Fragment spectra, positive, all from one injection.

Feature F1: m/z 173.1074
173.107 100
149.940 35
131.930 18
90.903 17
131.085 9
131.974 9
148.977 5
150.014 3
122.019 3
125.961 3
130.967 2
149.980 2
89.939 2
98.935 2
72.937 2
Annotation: Likely inorganic or metal-containing ion. A better scan would help confirm this. Elutes at 5.5 min.

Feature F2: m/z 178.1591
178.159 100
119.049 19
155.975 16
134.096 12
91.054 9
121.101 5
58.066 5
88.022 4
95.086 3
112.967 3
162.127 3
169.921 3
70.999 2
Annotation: Best ion formula, uncertain: C12H20N+. Elutes at 5.5 min.

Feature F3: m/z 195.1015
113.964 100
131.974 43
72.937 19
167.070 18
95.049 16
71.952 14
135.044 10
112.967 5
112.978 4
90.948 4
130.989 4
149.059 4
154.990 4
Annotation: C11H15O3+; most likely C11H14O3 as [M+H]+. No structure assigned. Much of the strong signal is not assigned to this ion. Elutes at 5.5 min.

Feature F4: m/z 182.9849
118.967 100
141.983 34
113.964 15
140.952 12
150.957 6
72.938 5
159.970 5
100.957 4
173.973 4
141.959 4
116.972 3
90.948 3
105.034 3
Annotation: Likely inorganic or metal-containing ion. Elutes at 5.5 min.

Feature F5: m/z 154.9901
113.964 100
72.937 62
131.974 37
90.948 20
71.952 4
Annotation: Likely inorganic or metal-containing ion. Elutes at 5.6 min.

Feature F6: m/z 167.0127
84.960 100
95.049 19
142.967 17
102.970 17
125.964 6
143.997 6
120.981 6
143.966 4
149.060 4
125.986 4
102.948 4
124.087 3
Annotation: Likely inorganic or metal-containing ion. Elutes at 5.6 min.

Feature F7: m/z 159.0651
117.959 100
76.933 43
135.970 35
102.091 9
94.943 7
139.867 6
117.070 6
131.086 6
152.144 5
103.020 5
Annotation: Likely inorganic or metal-containing ion. Elutes at 5.7 min.

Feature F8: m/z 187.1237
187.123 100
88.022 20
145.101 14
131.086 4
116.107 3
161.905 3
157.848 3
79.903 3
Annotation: Best ion formula, uncertain: C12H15N2+. A better scan would help confirm this. Elutes at 5.7 min.

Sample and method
Organism or sample type: Rattus
MS platform: Q Exactive
Preparation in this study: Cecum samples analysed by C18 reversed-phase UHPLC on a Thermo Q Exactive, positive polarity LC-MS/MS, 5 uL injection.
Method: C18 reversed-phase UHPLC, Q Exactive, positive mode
Material: cecum
Title: SEED - Rat Cecum
Keywords: SEED, CMI, rat, cecum
